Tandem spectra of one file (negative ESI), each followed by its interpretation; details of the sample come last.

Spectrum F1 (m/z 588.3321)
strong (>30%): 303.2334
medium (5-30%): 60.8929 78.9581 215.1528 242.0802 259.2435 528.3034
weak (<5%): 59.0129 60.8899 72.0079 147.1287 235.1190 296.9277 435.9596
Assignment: Likely formula C28H50NO7P ([M+HCOO]-, ion C29H51NO9P-). Confidence 0.93. Retention time: 2.4 min.
Assigned peaks: 303.2334 C20H31O2-; 259.2435 C19H31-; 242.0802 C7H17NO6P-

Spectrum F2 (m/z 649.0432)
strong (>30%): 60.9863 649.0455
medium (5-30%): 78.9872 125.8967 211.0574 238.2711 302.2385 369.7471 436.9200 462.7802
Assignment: Likely inorganic or metal-containing ion. Confidence 0.65. Retention time: 4.3 min.

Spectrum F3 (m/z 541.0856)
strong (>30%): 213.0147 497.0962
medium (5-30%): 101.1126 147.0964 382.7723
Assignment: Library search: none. Tentative formulas, best first: C24H21N4O7S2-, score 0.09. Mass differences fit CO2 to 497.0962. Retention time: 5.6 min.

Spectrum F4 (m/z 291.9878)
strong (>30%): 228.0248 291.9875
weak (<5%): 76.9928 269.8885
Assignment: Ion formula C8H4F6NO2S-; adduct and structure open. A better scan would help confirm this. Retention time: 4.5 min.

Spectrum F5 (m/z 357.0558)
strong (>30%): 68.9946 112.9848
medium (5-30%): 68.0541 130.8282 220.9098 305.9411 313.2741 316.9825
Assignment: Likely inorganic or metal-containing ion. Confidence 0.65. Retention time: 1.2 min.

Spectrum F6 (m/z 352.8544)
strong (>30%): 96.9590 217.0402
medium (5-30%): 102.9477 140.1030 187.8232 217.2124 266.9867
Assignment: Likely inorganic or metal-containing ion. Confidence 0.65. Retention time: 5.3 min.

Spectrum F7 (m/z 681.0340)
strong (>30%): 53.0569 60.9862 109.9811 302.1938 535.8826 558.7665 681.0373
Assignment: Likely inorganic or metal-containing ion. Confidence 0.65. Retention time: 5.6 min.

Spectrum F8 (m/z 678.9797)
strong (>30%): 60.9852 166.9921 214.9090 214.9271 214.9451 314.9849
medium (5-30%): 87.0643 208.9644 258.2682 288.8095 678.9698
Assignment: Likely inorganic or metal-containing ion. Confidence 0.65. Retention time: 0.9 min.

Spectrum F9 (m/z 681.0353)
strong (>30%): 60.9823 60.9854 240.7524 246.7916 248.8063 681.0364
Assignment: Likely inorganic or metal-containing ion. Confidence 0.65. Retention time: 2.0 min.

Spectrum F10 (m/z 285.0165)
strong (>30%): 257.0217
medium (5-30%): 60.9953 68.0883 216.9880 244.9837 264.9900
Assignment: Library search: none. Tentative formulas, best first: C14H9N2OS2-, score 0.09. Mass differences fit CO to 257.0217. Retention time: 5.6 min.

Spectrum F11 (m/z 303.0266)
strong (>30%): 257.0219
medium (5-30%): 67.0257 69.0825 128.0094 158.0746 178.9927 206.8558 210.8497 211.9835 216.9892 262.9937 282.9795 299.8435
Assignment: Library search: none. Tentative formulas, best first: C14H11N2O2S2-, score 0.29. Mass differences fit CH2O2 to 257.0219. Retention time: 3.5 min.

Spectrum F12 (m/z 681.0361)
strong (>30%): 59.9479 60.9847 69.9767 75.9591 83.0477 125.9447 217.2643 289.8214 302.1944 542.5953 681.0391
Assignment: Likely inorganic or metal-containing ion. Confidence 0.65. Retention time: 0.8 min.

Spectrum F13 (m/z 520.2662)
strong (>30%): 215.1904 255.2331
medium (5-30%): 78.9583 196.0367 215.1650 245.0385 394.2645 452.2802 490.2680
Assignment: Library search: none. Tentative formulas, best first: C20H47N3O6PS2-, score 0.14. Retention time: 3.6 min.

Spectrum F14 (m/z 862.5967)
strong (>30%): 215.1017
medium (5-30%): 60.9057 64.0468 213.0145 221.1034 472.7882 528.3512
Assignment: Ion formula probably C49H85NO9P-. The spectrum may be mixed. Retention time: 4.1 min.

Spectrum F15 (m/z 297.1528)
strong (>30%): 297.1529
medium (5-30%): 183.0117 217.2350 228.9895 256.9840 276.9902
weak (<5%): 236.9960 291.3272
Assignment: Likely formula C16H26O3S ([M-H]-, ion C16H25O3S-). Retention time: 3.8 min.

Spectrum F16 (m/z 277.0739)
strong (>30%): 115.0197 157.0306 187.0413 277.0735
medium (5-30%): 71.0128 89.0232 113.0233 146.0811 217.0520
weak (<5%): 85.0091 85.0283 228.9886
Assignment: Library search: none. Tentative formulas, best first: C13H14N2O3P-, score 0.14. Retention time: 1.3 min.

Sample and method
Source: Mus musculus
MS platform: Thermo Q Exactive HF-X Orbitrap
Preparation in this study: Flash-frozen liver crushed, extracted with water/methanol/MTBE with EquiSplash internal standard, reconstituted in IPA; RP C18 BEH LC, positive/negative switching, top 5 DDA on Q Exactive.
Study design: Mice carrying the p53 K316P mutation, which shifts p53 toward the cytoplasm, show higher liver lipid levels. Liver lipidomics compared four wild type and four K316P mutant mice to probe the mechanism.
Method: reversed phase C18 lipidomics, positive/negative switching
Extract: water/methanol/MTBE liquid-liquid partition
Genotype: wild type
Material: liver
Strain: C57BL/6J
Dataset: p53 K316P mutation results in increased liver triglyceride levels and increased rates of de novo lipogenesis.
